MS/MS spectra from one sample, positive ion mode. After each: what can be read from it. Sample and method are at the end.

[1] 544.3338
201.112 (I=100) "C10H17O4+"
245.138 (I=19) "C12H21O5+"
89.060 (I=16) "C4H9O2+"
289.164 (I=13) "C14H25O6+"
202.115 (I=12)
133.086 (I=12) "C6H13O3+"
509.295 (I=7) "C24H45O11+ (loss of H2O + NH3)"
183.102 (I=6) "C10H15O3+"
83.086 (I=6) "C6H11+"
333.190 (I=6)
Annotation: [M+NH4]+ of C24H46O12; best candidate, uncertain: O=C(CCCCCCC(=O)OCCOCCOCCOCCO)OCCOCCOCCOCCO. Class: Fatty Acyls. Estimated probability 0.61. Retention 3.2 min.
Structure candidates for C24H46O12 [M+NH4]+, most likely first: O=C(CCCCCCC(=O)OCCOCCOCCOCCO)OCCOCCOCCOCCO: 0.61; something else: 0.39

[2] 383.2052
117.091 (I=100) "C6H13O2+"
251.125 (I=64)
215.127 (I=42) "C11H19O4+"
383.210 (I=42) "C20H31O7+ precursor"
175.133 (I=38) "C9H19O3+"
123.044 (I=35) "C7H7O2+"
99.044 (I=33) "C5H7O2+"
367.269 (I=25)
184.073 (I=24) "C9H12O4+•"
104.107 (I=21)
Annotation: Ion formula probably C20H31O7+. Another ion of the same compound would help confirm this. Estimated probability 0.66. Retention 3.2 min.

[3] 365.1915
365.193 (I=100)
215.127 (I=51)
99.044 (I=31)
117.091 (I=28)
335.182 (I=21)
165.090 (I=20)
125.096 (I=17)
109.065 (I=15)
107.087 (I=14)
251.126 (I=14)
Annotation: Tentative formulas, best first: C15H29N2O8+ (72% of fragment height). Mass differences fit CH2O to 335.182. Fragments with one fitting formula: 125.096 C8H13O+, 117.091 C6H13O2+, 109.065 C7H9O+, 99.044 C5H7O2+. Retention 3.2 min.

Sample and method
Species: Homo sapiens
Instrument: Q Exactive
Study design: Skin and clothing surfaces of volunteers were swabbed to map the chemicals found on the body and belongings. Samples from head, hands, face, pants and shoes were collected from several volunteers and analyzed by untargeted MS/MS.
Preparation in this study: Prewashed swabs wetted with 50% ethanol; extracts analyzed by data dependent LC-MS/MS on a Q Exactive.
Extract: 50% ethanol swab
Material: skin and surface swab
Project: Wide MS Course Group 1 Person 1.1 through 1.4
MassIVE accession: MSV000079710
